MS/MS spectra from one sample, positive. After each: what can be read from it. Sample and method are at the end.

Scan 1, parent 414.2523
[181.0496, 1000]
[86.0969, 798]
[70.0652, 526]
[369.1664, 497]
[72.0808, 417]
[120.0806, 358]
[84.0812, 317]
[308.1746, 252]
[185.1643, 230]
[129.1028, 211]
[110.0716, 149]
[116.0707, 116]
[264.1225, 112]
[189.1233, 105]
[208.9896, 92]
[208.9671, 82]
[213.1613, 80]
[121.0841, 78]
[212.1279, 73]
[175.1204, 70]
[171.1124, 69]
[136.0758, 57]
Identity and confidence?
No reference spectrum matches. Formula candidates: C20H37N3O4P+, score 0.36; C21H37ClN3O3+, score 0.12. Low-mass fragments fit 136.0758 C8H10NO+, 129.1028 C6H13N2O+, 120.0806 C8H10N+, 116.0707 C5H10NO2+, 110.0716 C5H8N3+, 86.0969 C5H12N+, 84.0812 C5H10N+, 72.0808 C4H10N+, 70.0652 C4H8N+. Possible markers: 120.0806 (phenylalanine immonium), 86.0969 (leucine or isoleucine immonium), 84.0812 (lysine or pipecolate immonium). The spectrum may be mixed. Elutes at 7.1 min. Energy setting: 30.

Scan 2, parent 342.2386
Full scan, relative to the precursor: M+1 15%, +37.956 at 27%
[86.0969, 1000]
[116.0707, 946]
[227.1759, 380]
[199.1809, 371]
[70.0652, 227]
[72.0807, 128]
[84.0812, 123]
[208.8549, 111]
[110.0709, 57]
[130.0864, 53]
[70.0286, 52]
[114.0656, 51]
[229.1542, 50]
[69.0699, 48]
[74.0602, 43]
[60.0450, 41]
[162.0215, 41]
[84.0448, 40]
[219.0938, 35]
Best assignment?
[M+H]+ of C17H31N3O4; a weak lead is Ile-Ile-Pro, CCC(C)C(N)C(=O)NC(C(=O)N1CCCC1C(=O)O)C(C)CC or something close to it. Class: Carboxylic acids and derivatives. Estimated probability 0.52. Elutes at 7.1 min. Energy setting: 30.
Peak assignments: 60.0450: C2H6NO+; 69.0699: C5H9+; 70.0286: C3H4NO+; 70.0652: C4H8N+; 72.0807: C4H10N+; 74.0602: C3H8NO+; 84.0448: C4H6NO+; 84.0812: C5H10N+; 86.0969: C5H12N+; 110.0709: C5H8N3+; 114.0656: C4H8N3O+; 116.0707: C5H10NO2+; 130.0864: C6H12NO2+; 199.1809: C11H23N2O+ (C6H9NO3 lost); 227.1759: C12H23N2O2+ (C5H9NO2 lost); 229.1542: C11H21N2O3+ (C6H11NO lost)
Candidates for C17H31N3O4 [M+H]+, with the chance of each: Ile-Ile-Pro, CCC(C)C(N)C(=O)NC(C(=O)N1CCCC1C(=O)O)C(C)CC 0.25; Ile-Leu-Pro, CCC(C)C(N)C(=O)NC(CC(C)C)C(=O)N1CCCC1C(=O)O 0.08; Leu-Ile-Pro, CCC(C)C(NC(=O)C(N)CC(C)C)C(=O)N1CCCC1C(=O)O 0.05; Leu-Leu-Pro, CC(C)CC(N)C(=O)NC(CC(C)C)C(=O)N1CCCC1C(=O)O 0.05; none of these 0.57

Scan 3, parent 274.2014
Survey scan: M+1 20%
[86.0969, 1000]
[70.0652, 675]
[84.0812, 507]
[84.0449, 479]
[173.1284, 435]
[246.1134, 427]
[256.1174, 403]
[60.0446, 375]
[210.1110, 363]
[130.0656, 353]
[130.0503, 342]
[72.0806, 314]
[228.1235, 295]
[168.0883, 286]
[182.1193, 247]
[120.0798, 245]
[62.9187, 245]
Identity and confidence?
Best ion formula, uncertain: C14H28NO4+. Estimated probability 0.70. Elutes at 7.2 min. Energy setting: 30.
Peak assignments: 60.0446: C2H6NO+; 70.0652: C4H8N+; 72.0806: C4H10N+; 84.0449: C4H6NO+ (C10H22O3 lost); 84.0812: C5H10N+ (C9H18O4 lost); 86.0969: C5H12N+ (C9H16O4 lost); 130.0503: C5H8NO3+ (C9H20O lost); 130.0656: C9H8N+ (C5H20O4 lost)

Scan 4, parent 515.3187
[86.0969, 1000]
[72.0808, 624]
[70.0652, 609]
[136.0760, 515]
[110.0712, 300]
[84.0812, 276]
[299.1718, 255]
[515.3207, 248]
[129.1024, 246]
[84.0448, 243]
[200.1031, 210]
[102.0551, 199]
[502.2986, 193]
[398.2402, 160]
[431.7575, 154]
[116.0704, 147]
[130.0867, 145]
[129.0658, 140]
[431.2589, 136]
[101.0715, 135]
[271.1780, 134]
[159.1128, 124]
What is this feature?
C23H43N6O7+; most likely C23H42N6O7 as [M+H]+. No structure assigned. A better scan would help confirm this. Estimated probability 0.71. The spectrum may be mixed. Elutes at 7.2 min. Energy setting: 30.
Peak assignments: 70.0652: C4H8N+; 72.0808: C4H10N+; 84.0448: C4H6NO+; 84.0812: C5H10N+; 86.0969: C5H12N+; 101.0715: C4H9N2O+; 102.0551: C4H8NO2+; 110.0712: C5H8N3+; 116.0704: C5H10NO2+; 129.0658: C5H9N2O2+; 129.1024: C6H13N2O+; 130.0867: C6H12NO2+; 136.0760: C8H10NO+; 159.1128: C7H15N2O2+; 200.1031: C8H14N3O3+; 299.1718: C13H23N4O4+; 398.2402: C18H32N5O5+ (C5H11NO2 lost); 515.3207: precursor

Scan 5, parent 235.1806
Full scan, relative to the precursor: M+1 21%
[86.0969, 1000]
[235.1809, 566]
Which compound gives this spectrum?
C14H23N2O+; most likely C14H22N2O as [M+H]+. No structure assigned. Estimated probability 0.86. Elutes at 7.2 min. Energy setting: 30.
Peak assignments: 86.0969: C5H12N+ (C9H11NO lost); 235.1809: precursor

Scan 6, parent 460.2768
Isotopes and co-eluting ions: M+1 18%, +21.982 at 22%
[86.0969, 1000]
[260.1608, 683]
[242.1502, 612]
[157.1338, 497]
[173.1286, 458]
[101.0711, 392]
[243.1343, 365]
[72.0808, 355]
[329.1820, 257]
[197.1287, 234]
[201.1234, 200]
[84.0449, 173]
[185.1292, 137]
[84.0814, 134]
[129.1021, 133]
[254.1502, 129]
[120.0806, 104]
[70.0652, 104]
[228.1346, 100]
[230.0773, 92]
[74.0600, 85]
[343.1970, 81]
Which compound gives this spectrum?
Best ion formula, uncertain: C20H38N5O7+. Estimated probability 0.83. Elutes at 7.2 min. Energy setting: 30.
Peak assignments: 70.0652: C4H8N+; 72.0808: C4H10N+; 74.0600: C3H8NO+; 84.0449: C4H6NO+; 84.0814: C5H10N+; 86.0969: C5H12N+; 101.0711: C4H9N2O+; 120.0806: C8H10N+; 129.1021: C6H13N2O+; 157.1338: C8H17N2O+; 173.1286: C8H17N2O2+; 185.1292: C9H17N2O2+; 197.1287: C10H17N2O2+; 201.1234: C9H17N2O3+; 228.1346: C10H18N3O3+; 230.0773: C8H12N3O5+; 242.1502: C11H20N3O3+; 243.1343: C11H19N2O4+; 254.1502: C12H20N3O3+; 260.1608: C11H22N3O4+; 329.1820: C14H25N4O5+ (C6H13NO2 lost); 343.1970: C15H27N4O5+ (C5H11NO2 lost)

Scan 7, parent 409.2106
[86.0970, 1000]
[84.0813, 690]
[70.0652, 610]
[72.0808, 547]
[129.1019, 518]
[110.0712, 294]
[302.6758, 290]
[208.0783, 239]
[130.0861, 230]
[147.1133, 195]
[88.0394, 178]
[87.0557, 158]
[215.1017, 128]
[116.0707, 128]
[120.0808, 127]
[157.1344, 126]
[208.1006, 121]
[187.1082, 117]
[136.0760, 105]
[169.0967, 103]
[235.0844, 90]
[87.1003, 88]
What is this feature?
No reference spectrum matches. Formula: undetermined. Low-mass fragments fit 147.1133 C6H15N2O2+, 136.0760 C8H10NO+, 130.0861 C6H12NO2+, 129.1019 C6H13N2O+, 120.0808 C8H10N+, 116.0707 C5H10NO2+, 110.0712 C5H8N3+, 88.0394 C3H6NO2+, 87.0557 C3H7N2O+, 86.0970 C5H12N+, 84.0813 C5H10N+, 72.0808 C4H10N+, 70.0652 C4H8N+. Possible markers: 110.0712 (histidine immonium), 86.0970 (leucine or isoleucine immonium), 84.0813 (lysine or pipecolate immonium). The spectrum may be mixed. Elutes at 7.2 min. Energy setting: 30.

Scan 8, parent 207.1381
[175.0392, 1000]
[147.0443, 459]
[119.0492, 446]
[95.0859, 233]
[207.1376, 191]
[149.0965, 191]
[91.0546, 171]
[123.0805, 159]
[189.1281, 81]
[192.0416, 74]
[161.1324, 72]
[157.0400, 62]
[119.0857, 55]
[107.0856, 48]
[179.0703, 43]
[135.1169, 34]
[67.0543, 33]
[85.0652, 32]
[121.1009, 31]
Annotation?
The ion is C13H19O2+. The spectrum may be mixed. Elutes at 7.2 min. Energy setting: 30.

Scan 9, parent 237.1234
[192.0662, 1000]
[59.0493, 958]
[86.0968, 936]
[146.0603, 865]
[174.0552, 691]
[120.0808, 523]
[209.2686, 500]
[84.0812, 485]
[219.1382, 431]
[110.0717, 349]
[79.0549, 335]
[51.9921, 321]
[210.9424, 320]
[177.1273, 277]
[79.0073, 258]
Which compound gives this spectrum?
Best ion formula, uncertain: C12H17N2O3+. Estimated probability 0.88. Elutes at 7.2 min. Energy setting: 30.
Peak assignments: 59.0493: C3H7O+ (C9H10N2O2 lost); 79.0549: C6H7+ (C6H10N2O3 lost); 84.0812: C5H10N+ (C7H7NO3 lost); 86.0968: C5H12N+ (C7H5NO3 lost); 120.0808: C8H10N+ (C4H7NO3 lost); 146.0603: C9H8NO+ (C3H9NO2 lost); 174.0552: C10H8NO2+ (C2H9NO lost); 192.0662: C10H10NO3+ (C2H7N lost)

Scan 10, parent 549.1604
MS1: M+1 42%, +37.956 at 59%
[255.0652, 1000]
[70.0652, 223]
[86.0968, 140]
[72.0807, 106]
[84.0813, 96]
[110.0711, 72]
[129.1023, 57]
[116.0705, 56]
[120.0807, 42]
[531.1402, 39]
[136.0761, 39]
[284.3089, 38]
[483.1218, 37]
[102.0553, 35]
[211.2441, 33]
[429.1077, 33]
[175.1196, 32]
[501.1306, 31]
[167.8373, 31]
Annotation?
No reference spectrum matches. Formula: undetermined. Low-mass fragments fit 129.1023 C6H13N2O+, 116.0705 C5H10NO2+, 110.0711 C5H8N3+, 86.0968 C5H12N+, 84.0813 C5H10N+, 72.0807 C4H10N+, 70.0652 C4H8N+. Possible markers: 70.0652 (proline immonium). Elutes at 7.3 min. Energy setting: 30.

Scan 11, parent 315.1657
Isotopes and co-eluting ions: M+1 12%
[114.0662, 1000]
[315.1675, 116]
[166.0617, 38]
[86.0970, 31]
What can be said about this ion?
C13H23N4O5+; most likely C13H22N4O5 as [M+H]+. No structure assigned. Estimated probability 0.86. Elutes at 7.3 min. Energy setting: 30.
Peak assignments: 114.0662: C4H8N3O+; 315.1675: precursor

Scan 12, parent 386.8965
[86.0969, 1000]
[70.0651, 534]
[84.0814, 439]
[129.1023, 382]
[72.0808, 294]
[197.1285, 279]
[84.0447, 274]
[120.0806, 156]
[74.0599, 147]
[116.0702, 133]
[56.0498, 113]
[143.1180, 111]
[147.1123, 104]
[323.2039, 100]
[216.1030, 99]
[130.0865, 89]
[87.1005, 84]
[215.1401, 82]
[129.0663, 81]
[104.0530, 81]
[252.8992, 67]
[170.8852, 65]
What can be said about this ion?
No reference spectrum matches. Formula: undetermined. Low-mass fragments fit 143.1180 C7H15N2O+, 130.0865 C6H12NO2+, 129.1023 C6H13N2O+, 129.0663 C5H9N2O2+, 120.0806 C8H10N+, 116.0702 C5H10NO2+, 86.0969 C5H12N+, 84.0814 C5H10N+, 84.0447 C4H6NO+, 74.0599 C3H8NO+, 72.0808 C4H10N+, 70.0651 C4H8N+, 56.0498 C3H6N+. Possible markers: 120.0806 (phenylalanine immonium), 86.0969 (leucine or isoleucine immonium), 84.0814 (lysine or pipecolate immonium). Elutes at 7.3 min. Energy setting: 30.

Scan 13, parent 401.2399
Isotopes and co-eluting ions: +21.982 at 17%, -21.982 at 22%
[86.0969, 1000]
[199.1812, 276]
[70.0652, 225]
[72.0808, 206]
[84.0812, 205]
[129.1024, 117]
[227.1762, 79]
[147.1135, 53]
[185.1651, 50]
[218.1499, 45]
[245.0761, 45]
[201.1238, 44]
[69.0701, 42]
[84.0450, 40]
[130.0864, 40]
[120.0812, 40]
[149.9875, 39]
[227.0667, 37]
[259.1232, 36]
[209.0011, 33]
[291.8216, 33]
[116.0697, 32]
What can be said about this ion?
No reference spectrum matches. Formula candidates: C18H33N4O6+, score 0.46. Low-mass fragments fit 147.1135 C6H15N2O2+, 129.1024 C6H13N2O+, 86.0969 C5H12N+, 84.0812 C5H10N+, 72.0808 C4H10N+, 70.0652 C4H8N+. Possible markers: 86.0969 (leucine or isoleucine immonium), 84.0812 (lysine or pipecolate immonium), 70.0652 (proline immonium). Elutes at 7.3 min. Energy setting: 30.

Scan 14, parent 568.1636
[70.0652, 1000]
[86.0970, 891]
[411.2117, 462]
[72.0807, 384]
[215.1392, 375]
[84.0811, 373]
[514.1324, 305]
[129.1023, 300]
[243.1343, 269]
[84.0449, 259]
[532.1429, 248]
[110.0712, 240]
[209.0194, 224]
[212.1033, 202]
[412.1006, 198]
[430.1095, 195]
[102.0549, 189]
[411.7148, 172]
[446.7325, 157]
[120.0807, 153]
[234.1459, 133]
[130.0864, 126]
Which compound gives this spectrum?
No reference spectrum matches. Formula: undetermined. Losses from the precursor: 3 H2O to 514.1324. Low-mass fragments fit 130.0864 C6H12NO2+, 129.1023 C6H13N2O+, 120.0807 C8H10N+, 110.0712 C5H8N3+, 102.0549 C4H8NO2+, 86.0970 C5H12N+, 84.0811 C5H10N+, 84.0449 C4H6NO+, 72.0807 C4H10N+, 70.0652 C4H8N+. Possible markers: 120.0807 (phenylalanine immonium), 110.0712 (histidine immonium), 86.0970 (leucine or isoleucine immonium). The spectrum may be mixed. Elutes at 7.3 min. Energy setting: 30.

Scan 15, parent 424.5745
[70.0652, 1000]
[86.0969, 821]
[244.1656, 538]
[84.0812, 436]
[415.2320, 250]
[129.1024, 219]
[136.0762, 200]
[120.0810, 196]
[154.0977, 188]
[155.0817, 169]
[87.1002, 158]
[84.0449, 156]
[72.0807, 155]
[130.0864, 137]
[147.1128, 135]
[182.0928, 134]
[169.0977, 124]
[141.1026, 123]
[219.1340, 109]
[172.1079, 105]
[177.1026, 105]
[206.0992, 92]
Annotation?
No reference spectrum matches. Formula: undetermined. Low-mass fragments fit 172.1079 C7H14N3O2+, 169.0977 C8H13N2O2+, 155.0817 C7H11N2O2+, 154.0977 C7H12N3O+, 147.1128 C6H15N2O2+, 141.1026 C7H13N2O+, 136.0762 C8H10NO+, 130.0864 C6H12NO2+, 129.1024 C6H13N2O+, 120.0810 C8H10N+, 86.0969 C5H12N+, 84.0812 C5H10N+, 84.0449 C4H6NO+, 72.0807 C4H10N+, 70.0652 C4H8N+. Possible markers: 136.0762 (tyrosine immonium), 120.0810 (phenylalanine immonium), 86.0969 (leucine or isoleucine immonium). The spectrum may be mixed. Elutes at 7.4 min. Energy setting: 30.

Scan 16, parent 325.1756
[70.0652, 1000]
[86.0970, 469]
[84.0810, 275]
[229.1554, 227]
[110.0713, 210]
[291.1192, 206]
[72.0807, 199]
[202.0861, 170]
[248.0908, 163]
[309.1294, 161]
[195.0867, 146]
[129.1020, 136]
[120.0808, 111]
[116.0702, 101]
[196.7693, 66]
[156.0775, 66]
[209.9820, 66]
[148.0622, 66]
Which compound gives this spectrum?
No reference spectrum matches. Formula candidates: C16H25N2O5+, score 0.29. Low-mass fragments fit 148.0622 C6H6N5+, 129.1020 C6H13N2O+, 120.0808 C8H10N+, 110.0713 C5H8N3+, 86.0970 C5H12N+, 84.0810 C5H10N+, 72.0807 C4H10N+, 70.0652 C4H8N+. Possible markers: 110.0713 (histidine immonium), 86.0970 (leucine or isoleucine immonium), 84.0810 (lysine or pipecolate immonium). Elutes at 7.4 min. Energy setting: 30.

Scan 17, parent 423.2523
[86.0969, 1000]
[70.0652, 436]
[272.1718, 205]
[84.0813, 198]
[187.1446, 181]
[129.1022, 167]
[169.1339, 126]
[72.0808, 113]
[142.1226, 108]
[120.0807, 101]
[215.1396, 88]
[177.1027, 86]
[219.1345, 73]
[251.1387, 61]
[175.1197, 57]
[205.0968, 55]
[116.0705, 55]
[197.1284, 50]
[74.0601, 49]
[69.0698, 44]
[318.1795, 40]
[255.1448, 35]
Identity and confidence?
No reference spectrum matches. Formula candidates: C19H39N2O6S+, score 0.08. Low-mass fragments fit 169.1339 C9H17N2O+, 142.1226 C8H16NO+, 129.1022 C6H13N2O+, 120.0807 C8H10N+, 116.0705 C5H10NO2+, 86.0969 C5H12N+, 84.0813 C5H10N+, 72.0808 C4H10N+, 70.0652 C4H8N+. Possible markers: 86.0969 (leucine or isoleucine immonium), 84.0813 (lysine or pipecolate immonium), 70.0652 (proline immonium). The spectrum may be mixed. Elutes at 7.4 min. Energy setting: 30.

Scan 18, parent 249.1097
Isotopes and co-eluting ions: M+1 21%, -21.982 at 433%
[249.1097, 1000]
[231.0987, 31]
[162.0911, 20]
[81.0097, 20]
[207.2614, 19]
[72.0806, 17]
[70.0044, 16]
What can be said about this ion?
Best ion formula, uncertain: C12H18NaO4+. A better scan would help confirm this. Elutes at 7.4 min. Energy setting: 30.

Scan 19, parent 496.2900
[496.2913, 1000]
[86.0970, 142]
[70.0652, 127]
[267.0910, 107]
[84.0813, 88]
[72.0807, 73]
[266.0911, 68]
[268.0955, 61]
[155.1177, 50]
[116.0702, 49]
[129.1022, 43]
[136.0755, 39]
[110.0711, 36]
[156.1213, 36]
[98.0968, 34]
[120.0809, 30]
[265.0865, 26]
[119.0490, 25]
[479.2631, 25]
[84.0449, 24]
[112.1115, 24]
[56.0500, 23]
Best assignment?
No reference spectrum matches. Formula: undetermined. Losses from the precursor: NH3 to 479.2631. Low-mass fragments fit 155.1177 C8H15N2O+, 136.0755 C8H10NO+, 129.1022 C6H13N2O+, 120.0809 C8H10N+, 116.0702 C5H10NO2+, 110.0711 C5H8N3+, 98.0968 C6H12N+, 86.0970 C5H12N+, 84.0813 C5H10N+, 84.0449 C4H6NO+, 72.0807 C4H10N+, 70.0652 C4H8N+, 56.0500 C3H6N+. Possible markers: 136.0755 (tyrosine immonium), 120.0809 (phenylalanine immonium), 110.0711 (histidine immonium). Elutes at 7.5 min. Energy setting: 30.

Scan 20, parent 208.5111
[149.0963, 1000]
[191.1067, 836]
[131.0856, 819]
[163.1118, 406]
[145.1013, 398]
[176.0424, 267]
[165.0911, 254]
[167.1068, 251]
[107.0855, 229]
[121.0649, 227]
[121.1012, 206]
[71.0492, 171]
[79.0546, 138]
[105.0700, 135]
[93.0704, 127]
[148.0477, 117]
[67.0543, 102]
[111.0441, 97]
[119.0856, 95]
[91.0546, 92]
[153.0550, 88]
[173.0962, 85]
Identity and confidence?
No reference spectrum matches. Formula: undetermined. Elutes at 7.5 min. Energy setting: 30.

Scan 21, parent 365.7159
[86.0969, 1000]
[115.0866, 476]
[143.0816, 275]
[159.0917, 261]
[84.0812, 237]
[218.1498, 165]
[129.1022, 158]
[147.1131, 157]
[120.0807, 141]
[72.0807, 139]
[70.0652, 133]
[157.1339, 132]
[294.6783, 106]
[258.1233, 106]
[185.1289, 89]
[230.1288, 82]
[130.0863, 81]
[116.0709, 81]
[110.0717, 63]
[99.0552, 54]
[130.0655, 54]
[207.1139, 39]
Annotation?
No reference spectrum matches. Formula: undetermined. Low-mass fragments fit 159.0917 C10H11N2+, 157.1339 C8H17N2O+, 147.1131 C6H15N2O2+, 143.0816 C6H11N2O2+, 130.0863 C6H12NO2+, 130.0655 C9H8N+, 129.1022 C6H13N2O+, 120.0807 C8H10N+, 116.0709 C5H10NO2+, 115.0866 C5H11N2O+, 110.0717 C5H8N3+, 99.0552 C4H7N2O+, 86.0969 C5H12N+, 84.0812 C5H10N+, 72.0807 C4H10N+, 70.0652 C4H8N+. Possible markers: 159.0917 (tryptophan immonium), 86.0969 (leucine or isoleucine immonium), 84.0812 (lysine or pipecolate immonium). Elutes at 7.5 min. Energy setting: 30.

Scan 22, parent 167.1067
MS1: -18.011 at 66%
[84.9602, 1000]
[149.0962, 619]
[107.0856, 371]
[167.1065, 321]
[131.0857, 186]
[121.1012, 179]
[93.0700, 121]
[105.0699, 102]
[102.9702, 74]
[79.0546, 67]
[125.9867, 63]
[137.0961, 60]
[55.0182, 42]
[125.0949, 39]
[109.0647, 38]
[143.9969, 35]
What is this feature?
The ion is C10H15O2+. Possibly formed in the source. Estimated probability 1.00. Elutes at 7.5 min. Energy setting: 30.
Peak assignments: 55.0182: C3H3O+ (C7H12O lost); 79.0546: C6H7+ (C4H8O2 lost); 93.0700: C7H9+ (C3H6O2 lost); 105.0699: C8H9+ (C2H6O2 lost); 107.0856: C8H11+ (C2H4O2 lost); 121.1012: C9H13+ (CH2O2 lost); 131.0857: C10H11+ (2 H2O lost); 137.0961: C9H13O+ (CH2O lost); 149.0962: C10H13O+ (H2O lost); 167.1065: precursor

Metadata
Acquired on: Thermo Q Exactive Orbitrap
Run type: pooled QC
This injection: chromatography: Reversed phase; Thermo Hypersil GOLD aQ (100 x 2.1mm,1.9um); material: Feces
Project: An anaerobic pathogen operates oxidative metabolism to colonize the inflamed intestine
